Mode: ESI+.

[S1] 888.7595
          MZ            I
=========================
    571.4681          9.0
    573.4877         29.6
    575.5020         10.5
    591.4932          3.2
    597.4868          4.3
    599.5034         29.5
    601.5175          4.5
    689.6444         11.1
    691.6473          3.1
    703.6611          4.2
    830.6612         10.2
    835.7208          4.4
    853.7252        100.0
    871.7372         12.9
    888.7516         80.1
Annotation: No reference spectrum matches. No formula scored well. Neutral losses: NH3 to 871.7372, H2O + NH3 to 853.7252. Observed at 8.9 min.

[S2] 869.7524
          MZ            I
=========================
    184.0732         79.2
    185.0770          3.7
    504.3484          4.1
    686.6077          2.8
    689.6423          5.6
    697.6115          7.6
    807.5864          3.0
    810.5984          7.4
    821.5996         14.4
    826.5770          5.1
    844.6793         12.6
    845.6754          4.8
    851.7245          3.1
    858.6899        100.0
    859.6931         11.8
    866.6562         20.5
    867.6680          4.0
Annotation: Ion formula probably C51H102N2O6P+. Observed at 8.9 min.

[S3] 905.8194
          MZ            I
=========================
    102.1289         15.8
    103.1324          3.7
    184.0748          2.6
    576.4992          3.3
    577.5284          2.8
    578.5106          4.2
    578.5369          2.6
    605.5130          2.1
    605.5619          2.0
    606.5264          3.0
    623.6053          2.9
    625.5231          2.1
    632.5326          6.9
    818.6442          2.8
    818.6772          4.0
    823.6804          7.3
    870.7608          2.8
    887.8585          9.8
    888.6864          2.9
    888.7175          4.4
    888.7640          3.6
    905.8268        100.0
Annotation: Ion formula probably C56H109N2O6+. This ion alone may not settle the call. Observed at 9.9 min.

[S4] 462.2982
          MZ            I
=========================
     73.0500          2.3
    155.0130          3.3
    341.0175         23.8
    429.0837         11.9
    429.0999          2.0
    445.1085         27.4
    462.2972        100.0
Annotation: Reads as siloxane background ion. Observed at 7.6 min.

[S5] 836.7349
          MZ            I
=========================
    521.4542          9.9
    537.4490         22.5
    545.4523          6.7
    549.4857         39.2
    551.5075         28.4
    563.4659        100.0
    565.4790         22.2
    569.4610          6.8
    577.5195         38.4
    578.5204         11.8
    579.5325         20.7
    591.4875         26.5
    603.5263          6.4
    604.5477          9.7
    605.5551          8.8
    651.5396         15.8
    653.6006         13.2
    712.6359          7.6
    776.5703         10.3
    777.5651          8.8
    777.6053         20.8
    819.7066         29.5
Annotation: Ion formula probably C51H98NO7+. A better scan would help confirm this. Observed at 9.3 min.
Annotated peaks: 521.4542 C33H61O4+ | 537.4490 C33H61O5+ | 549.4857 C35H65O4+ | 551.5075 C35H67O4+ | 563.4659 C35H63O5+ | 577.5195 C37H69O4+ | 579.5325 C37H71O4+ | 591.4875 C36H65NO5+• | 604.5477 C35H74NO6+ | 605.5551 C39H73O4+ | 651.5396 C39H73NO6+• | 819.7066 C51H95O7+

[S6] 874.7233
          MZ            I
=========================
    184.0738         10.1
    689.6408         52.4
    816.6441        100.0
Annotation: Likely the lipid PC 42:0 (C50H100NO8P, [M+H]+). Observed at 8.1 min.
Annotated peaks: 184.0738 C5H15NO4P+ | 689.6408 C45H85O4+ | 816.6441 C46H91NO8P+

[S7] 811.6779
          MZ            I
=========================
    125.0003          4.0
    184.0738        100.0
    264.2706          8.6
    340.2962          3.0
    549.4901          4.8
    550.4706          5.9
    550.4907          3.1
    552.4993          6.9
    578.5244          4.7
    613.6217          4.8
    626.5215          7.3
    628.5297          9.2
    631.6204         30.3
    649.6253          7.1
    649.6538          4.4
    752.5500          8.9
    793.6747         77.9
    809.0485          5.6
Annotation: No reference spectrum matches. No formula scored well. Neutral losses: H2O to 793.6747, C6H12O6 to 631.6204. Observed at 8.9 min.

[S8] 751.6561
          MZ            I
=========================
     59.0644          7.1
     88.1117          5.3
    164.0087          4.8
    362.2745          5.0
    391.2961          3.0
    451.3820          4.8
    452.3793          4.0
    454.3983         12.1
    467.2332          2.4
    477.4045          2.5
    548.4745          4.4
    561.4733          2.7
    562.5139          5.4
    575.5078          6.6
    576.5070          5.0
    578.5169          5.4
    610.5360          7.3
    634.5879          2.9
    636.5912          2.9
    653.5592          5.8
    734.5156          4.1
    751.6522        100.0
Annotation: Ion formula probably C45H87N2O6+. This ion alone may not settle the call. Observed at 9.3 min.
Annotated peaks: 88.1117 C5H14N+ | 362.2745 C25H34N2+• | 391.2961 C23H39N2O3+ | 451.3820 C28H51O4+ | 477.4045 C29H53N2O3+ | 561.4733 C35H63NO4+• | 575.5078 C37H67O4+ | 578.5169 C36H68NO4+ | 636.5912 C40H78NO4+ | 751.6522 C45H87N2O6+ (precursor)

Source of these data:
Source: Mus musculus
Health: diabetic
Enos background: +/+
Material: sciatic nerve
Genotype: db/db
Project: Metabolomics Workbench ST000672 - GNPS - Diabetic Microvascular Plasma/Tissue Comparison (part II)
